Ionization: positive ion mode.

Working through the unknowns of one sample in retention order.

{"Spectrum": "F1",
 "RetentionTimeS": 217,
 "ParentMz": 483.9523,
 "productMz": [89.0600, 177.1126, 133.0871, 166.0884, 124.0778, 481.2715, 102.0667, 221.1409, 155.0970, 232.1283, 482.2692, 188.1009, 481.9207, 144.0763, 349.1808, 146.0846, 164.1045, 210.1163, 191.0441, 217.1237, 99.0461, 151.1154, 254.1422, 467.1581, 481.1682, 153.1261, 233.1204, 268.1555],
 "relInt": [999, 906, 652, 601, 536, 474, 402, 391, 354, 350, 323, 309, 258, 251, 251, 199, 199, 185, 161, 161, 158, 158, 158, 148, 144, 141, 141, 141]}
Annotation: Small ions: 144.0763 C5H10N3O2+, 89.0600 C4H9O2+. Often a marker: 89.0600 (polyethylene glycol unit); isomers are possible. Formula: undetermined. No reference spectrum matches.

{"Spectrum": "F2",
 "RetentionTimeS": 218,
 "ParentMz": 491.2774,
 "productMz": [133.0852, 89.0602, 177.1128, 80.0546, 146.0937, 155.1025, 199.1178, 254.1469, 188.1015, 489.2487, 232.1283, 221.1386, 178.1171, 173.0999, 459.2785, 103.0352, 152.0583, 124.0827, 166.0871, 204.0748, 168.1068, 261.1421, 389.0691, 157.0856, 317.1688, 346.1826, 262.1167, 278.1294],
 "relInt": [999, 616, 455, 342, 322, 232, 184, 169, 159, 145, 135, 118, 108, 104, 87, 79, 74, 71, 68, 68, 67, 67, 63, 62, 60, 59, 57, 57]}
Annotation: Small ions: 157.0856 C8H13O3+, 89.0602 C4H9O2+. Often a marker: 89.0602 (polyethylene glycol unit); isomers are possible. Formula: undetermined. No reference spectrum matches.

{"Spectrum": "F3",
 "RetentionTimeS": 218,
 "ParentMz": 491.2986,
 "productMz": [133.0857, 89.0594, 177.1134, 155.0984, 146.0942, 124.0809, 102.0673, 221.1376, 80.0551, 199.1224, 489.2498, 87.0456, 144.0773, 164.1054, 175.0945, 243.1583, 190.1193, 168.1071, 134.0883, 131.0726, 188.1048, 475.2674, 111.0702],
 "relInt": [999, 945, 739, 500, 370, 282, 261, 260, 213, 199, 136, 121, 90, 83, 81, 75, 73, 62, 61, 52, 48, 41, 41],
 "assignment": ["", "", "", "", "", "", "", "", "", "", "", "", "", "", "", "C13H23O4+", "", "", "", "", "", "C27H39O7+ (loss of CH4)", ""]}
Annotation: Ion formula probably C28H43O7+. This scan alone may not settle the call. (p = 0.88)

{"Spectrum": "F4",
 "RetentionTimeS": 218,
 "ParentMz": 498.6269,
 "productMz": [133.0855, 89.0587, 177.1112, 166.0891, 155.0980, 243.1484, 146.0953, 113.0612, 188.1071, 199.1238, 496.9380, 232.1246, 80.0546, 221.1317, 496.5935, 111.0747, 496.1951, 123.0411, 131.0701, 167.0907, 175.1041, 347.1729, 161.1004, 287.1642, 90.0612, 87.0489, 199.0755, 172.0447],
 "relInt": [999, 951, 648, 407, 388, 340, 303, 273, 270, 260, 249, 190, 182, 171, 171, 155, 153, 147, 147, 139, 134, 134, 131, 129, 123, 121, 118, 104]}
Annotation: Small ions: 133.0855 C6H13O3+, 131.0701 C6H11O3+, 89.0587 C4H9O2+. Often a marker: 133.0855 (polyethylene glycol unit), 89.0587 (polyethylene glycol unit); isomers are possible. Formula: undetermined. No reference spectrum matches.

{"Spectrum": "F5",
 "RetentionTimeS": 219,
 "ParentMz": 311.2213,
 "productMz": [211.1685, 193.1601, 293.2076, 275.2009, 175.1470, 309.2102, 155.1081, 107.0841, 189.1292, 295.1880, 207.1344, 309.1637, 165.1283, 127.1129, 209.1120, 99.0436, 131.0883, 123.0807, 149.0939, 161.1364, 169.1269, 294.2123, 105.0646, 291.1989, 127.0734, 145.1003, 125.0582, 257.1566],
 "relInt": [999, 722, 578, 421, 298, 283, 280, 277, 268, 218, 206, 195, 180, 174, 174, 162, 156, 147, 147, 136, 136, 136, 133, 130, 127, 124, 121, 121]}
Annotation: Composition C18H31O4+; not identified further. This scan alone may not settle the call.

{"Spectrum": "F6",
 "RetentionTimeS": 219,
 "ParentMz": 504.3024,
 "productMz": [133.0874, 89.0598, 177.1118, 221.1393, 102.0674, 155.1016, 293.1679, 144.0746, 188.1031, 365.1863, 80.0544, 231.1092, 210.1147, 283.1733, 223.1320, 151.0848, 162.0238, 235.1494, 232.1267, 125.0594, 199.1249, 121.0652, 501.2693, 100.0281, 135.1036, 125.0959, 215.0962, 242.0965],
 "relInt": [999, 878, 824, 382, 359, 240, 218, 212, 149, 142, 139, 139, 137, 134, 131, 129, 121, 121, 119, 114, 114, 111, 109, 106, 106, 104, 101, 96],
 "assignment": ["C9H11N+•", "C4H9O2+", "", "", "", "", "", "", "", "", "", "", "", "C12H27O7+", "C13H19O3+", "", "", "", "", "C7H9O2+", "", "C8H9O+", "", "", "C9H13N+•", "C8H13O+", "", ""]}
Annotation: Composition C21H46NO12+; not identified further. This scan alone may not settle the call. (p = 0.91)

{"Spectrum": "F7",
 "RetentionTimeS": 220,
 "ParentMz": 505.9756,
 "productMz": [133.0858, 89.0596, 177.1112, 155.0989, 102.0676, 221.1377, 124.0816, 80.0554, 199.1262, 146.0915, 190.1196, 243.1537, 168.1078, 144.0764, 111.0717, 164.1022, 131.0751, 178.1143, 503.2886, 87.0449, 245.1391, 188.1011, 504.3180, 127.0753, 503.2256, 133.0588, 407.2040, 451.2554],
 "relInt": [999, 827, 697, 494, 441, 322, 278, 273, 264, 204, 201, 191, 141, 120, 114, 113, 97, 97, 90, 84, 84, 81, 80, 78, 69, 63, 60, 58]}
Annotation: Small ions: 146.0915 C5H12N3O2+, 144.0764 C5H10N3O2+, 133.0858 C6H13O3+, 127.0753 C7H11O2+, 89.0596 C4H9O2+. Often a marker: 133.0858 (polyethylene glycol unit), 89.0596 (polyethylene glycol unit); isomers are possible. Formula: undetermined. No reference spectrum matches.

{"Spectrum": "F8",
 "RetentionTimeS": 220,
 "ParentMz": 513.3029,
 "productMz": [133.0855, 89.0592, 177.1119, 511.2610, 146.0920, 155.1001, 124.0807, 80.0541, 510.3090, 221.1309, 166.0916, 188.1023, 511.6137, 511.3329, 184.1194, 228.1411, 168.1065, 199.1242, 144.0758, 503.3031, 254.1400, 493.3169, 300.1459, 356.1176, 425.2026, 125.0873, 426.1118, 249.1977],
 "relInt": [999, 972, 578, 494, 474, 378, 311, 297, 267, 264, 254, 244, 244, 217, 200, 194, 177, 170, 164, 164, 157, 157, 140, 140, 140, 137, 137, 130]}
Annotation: Small ions: 146.0920 C5H12N3O2+, 144.0758 C5H10N3O2+, 133.0855 C6H13O3+, 89.0592 C4H9O2+. Often a marker: 133.0855 (polyethylene glycol unit), 89.0592 (polyethylene glycol unit); isomers are possible. Formula: undetermined. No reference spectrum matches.
